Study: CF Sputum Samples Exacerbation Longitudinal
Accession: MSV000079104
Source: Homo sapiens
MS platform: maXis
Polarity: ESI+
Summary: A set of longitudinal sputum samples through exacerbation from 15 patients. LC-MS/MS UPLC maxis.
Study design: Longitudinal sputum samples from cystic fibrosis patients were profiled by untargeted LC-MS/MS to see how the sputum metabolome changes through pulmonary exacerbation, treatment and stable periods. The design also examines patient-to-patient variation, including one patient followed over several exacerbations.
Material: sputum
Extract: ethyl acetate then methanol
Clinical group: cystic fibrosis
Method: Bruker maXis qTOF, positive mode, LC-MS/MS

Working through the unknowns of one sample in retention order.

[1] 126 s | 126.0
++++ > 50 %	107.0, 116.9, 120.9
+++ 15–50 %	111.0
Likely inorganic or metal-containing ion. Confidence 0.65.

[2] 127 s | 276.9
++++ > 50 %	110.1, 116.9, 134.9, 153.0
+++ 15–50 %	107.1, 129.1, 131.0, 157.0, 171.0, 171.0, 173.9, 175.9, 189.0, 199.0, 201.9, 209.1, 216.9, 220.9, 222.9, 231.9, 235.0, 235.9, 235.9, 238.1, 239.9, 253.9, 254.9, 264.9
Likely inorganic or metal-containing ion. Confidence 0.65.

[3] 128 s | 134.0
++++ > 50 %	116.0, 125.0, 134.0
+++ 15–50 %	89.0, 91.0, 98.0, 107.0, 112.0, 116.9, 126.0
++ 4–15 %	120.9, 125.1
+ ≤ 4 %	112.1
Likely inorganic or metal-containing ion. Confidence 0.80.

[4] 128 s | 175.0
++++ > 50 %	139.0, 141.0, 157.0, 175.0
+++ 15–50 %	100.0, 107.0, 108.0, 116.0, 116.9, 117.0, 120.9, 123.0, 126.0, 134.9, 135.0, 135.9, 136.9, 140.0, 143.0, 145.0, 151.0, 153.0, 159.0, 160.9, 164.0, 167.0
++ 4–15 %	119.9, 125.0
Likely inorganic or metal-containing ion. Confidence 0.65.

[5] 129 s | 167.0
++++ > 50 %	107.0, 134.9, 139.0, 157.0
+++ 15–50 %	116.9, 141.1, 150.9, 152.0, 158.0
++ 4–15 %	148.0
Likely inorganic or metal-containing ion. Confidence 0.65.

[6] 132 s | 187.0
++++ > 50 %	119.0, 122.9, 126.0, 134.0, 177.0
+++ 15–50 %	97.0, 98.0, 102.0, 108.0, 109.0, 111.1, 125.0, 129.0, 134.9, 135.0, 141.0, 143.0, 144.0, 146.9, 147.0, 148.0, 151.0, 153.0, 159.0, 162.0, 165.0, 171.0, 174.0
Likely inorganic or metal-containing ion. Confidence 0.65.

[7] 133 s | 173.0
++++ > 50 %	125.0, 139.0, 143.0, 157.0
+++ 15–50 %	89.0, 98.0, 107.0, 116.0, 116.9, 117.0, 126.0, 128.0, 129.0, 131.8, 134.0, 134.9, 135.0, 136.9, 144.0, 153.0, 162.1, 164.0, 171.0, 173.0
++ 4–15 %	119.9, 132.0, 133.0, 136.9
Likely inorganic or metal-containing ion. This scan alone may not settle the call. Confidence 0.73.

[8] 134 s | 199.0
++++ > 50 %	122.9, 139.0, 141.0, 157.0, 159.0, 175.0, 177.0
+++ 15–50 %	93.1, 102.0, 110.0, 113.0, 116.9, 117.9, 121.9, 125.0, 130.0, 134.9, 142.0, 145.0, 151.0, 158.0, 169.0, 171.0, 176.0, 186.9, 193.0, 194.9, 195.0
Likely inorganic or metal-containing ion. Confidence 0.80.

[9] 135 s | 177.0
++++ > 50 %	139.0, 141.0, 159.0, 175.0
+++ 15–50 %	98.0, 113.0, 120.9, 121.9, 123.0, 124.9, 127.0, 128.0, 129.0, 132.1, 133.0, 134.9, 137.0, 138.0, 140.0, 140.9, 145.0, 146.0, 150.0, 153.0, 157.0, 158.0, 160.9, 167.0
Likely inorganic or metal-containing ion. Confidence 0.65.

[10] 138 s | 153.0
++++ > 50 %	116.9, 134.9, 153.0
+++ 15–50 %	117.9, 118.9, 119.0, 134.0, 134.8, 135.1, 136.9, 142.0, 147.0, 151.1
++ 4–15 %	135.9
Likely inorganic or metal-containing ion. Confidence 0.65.

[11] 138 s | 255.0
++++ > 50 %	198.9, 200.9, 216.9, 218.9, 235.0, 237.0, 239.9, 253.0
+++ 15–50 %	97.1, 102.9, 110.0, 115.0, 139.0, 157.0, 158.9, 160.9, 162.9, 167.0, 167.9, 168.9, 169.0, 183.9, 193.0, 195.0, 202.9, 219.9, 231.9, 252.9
Likely inorganic or metal-containing ion. Confidence 0.65.

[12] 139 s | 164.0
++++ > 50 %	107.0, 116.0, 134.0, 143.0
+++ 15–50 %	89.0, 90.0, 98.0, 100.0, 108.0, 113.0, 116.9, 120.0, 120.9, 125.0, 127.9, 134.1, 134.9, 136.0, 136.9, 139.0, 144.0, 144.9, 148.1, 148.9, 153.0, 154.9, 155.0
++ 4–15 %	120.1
Likely inorganic or metal-containing ion. Confidence 0.80.

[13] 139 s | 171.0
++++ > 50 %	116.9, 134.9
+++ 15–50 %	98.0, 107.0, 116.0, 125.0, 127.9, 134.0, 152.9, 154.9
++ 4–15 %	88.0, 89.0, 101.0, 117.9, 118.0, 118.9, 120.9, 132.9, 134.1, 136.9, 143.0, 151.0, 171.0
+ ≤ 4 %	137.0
Likely inorganic or metal-containing ion. Confidence 0.80.

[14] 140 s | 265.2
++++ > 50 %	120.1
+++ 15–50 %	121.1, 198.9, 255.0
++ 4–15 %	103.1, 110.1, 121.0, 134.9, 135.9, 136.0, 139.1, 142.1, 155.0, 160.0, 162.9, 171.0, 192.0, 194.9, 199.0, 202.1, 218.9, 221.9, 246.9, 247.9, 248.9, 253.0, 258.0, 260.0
Tentative composition C14H21N2O3+. This scan alone may not settle the call.

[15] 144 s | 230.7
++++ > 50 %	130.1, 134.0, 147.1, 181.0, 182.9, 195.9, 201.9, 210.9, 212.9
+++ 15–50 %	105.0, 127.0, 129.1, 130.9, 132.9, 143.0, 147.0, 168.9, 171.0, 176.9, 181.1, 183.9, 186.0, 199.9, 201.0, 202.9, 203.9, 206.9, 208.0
Likely inorganic or metal-containing ion. Confidence 0.65.

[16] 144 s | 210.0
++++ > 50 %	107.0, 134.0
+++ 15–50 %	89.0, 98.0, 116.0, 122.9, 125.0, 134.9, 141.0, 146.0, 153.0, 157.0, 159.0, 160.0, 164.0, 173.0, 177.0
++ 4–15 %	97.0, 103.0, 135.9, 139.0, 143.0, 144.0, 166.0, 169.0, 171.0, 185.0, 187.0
Likely inorganic or metal-containing ion. Confidence 0.65.

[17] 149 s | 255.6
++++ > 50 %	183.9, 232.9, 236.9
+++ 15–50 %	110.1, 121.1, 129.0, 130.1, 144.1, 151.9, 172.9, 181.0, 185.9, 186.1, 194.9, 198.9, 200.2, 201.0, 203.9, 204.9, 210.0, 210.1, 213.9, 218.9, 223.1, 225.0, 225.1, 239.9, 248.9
Likely inorganic or metal-containing ion. Confidence 0.65.

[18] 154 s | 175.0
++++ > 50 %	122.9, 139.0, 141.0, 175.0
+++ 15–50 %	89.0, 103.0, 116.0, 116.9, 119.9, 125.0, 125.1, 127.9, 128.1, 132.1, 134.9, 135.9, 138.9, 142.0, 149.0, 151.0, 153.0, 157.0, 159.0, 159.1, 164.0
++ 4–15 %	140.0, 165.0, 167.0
Likely inorganic or metal-containing ion. Confidence 0.65.

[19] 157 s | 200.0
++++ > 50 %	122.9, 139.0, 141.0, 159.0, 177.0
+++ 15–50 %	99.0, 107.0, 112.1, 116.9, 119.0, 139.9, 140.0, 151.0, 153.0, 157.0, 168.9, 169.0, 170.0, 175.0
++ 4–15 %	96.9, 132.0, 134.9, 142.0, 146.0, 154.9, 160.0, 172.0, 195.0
Likely inorganic or metal-containing ion. Confidence 0.65.
